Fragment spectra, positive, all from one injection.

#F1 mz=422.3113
351.2319 100
369.2425 78
387.2532 72
323.2368 41
277.2159 37 C18H29O2+
173.1172 35 C9H17O3+
305.2265 33
81.0701 33 C6H9+
370.2455 27
159.1169 26 C12H15+
95.0857 26 C7H11+
109.1013 23 C8H13+
123.1168 21 C9H15+
388.2561 21
195.1378 20 C12H19O2+
99.0804 20 C6H11O+
67.0546 20 C5H7+
107.0856 20 C8H11+
Assignment: Composition C21H44NO7+; not identified further. Class: Fatty Acyls. This scan alone may not settle the call. Estimated probability 0.95. Elutes at 3.8 min.

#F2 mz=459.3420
95.0856 100 C7H11+
81.0700 75 C6H9+
173.1328 75 C13H17+
107.0855 70 C8H11+
147.1167 65 C11H15+
119.0854 64 C9H11+
159.1173 61 C12H15+
145.1011 60 C11H13+
109.1013 60 C8H13+
161.1326 59 C12H17+
187.1482 56 C14H19+
175.1479 56 C13H19+
133.1010 53 C10H13+
121.1010 53 C9H13+
93.0700 51 C7H9+
105.0699 48 C8H9+
189.1629 45 C14H21+
149.1329 39 C11H17+
Assignment: Ion formula probably C24H47N2O6+. This ion alone may not settle the call. Estimated probability 0.81. Elutes at 3.8 min.

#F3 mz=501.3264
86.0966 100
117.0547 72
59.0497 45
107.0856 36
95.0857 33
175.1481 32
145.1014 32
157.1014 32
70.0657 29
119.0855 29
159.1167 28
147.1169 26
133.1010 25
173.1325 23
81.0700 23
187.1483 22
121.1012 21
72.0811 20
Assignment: Small ions: 173.1325 C13H17+, 159.1167 C12H15+, 157.1014 C12H13+, 147.1169 C11H15+, 145.1014 C11H13+, 133.1010 C10H13+, 121.1012 C9H13+, 119.0855 C9H11+, 117.0547 C5H9O3+, 107.0856 C8H11+, 95.0857 C7H11+, 86.0966 C5H12N+, 81.0700 C6H9+, 72.0811 C4H10N+, 70.0657 C4H8N+, 59.0497 C3H7O+. Possible markers: 86.0966 (leucine or isoleucine immonium), 70.0657 (proline immonium). Elutes at 3.8 min.

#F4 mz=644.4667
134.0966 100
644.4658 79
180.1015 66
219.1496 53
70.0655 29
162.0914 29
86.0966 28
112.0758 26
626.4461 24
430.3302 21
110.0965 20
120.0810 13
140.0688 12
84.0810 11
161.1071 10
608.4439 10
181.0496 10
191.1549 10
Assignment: Formula candidates: C34H66N3O6S+ (score 0.09, explains 91%). Precursor loses 2 H2O to 608.4439. Small ions: 161.1071 C10H13N2+, 134.0966 C9H12N+, 110.0965 C7H12N+, 86.0966 C5H12N+, 84.0810 C5H10N+, 70.0655 C4H8N+. Possible markers: 86.0966 (leucine or isoleucine immonium), 70.0655 (proline immonium). Elutes at 3.8 min.

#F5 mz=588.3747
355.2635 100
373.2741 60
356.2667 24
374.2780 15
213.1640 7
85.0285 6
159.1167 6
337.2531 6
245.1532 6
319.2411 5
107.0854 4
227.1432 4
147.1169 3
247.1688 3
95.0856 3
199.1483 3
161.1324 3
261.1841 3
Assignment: C30H54NO10+; most likely C30H50O10 as [M+NH4]+. No structure assigned. Some main peaks are unassigned, so the spectrum may be mixed. Elutes at 3.9 min.

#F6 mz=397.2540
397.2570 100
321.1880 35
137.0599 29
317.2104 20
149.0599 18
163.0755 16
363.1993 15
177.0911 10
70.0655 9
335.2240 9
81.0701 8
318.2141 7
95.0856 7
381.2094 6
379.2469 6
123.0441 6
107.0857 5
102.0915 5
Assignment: Small ions: 107.0857 C8H11+, 95.0856 C7H11+, 81.0701 C6H9+, 70.0655 C4H8N+. Possible markers: 70.0655 (proline immonium). Elutes at 3.8 min.

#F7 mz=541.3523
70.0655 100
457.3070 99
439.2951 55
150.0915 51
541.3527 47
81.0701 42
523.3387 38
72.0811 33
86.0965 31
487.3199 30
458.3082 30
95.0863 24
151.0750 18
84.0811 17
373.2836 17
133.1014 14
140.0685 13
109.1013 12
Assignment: Formula candidates: C25H53N2O8S+ (score 0.22, explains 97%). Precursor loses 3 H2O to 487.3199. Small ions: 133.1014 C10H13+, 109.1013 C8H13+, 95.0863 C7H11+, 86.0965 C5H12N+, 84.0811 C5H10N+, 81.0701 C6H9+, 72.0811 C4H10N+, 70.0655 C4H8N+. Possible markers: 86.0965 (leucine or isoleucine immonium), 84.0811 (lysine or pipecolate immonium), 70.0655 (proline immonium). Elutes at 3.9 min.

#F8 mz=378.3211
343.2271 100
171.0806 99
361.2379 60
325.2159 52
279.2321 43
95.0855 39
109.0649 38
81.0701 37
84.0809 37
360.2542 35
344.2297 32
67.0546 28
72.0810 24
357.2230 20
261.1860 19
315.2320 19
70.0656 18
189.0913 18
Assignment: Ion formula probably C20H44NO5+. This scan alone may not settle the call. Elutes at 3.8 min.

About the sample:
Organism: Mus musculus
Acquired on: Q Exactive
Preparation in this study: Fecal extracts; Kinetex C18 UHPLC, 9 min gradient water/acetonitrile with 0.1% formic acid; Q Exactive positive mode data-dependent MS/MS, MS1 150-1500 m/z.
Sample: method: C18 UHPLC, Q Exactive, positive mode; strain: C57BL/6N; material: feces
Title: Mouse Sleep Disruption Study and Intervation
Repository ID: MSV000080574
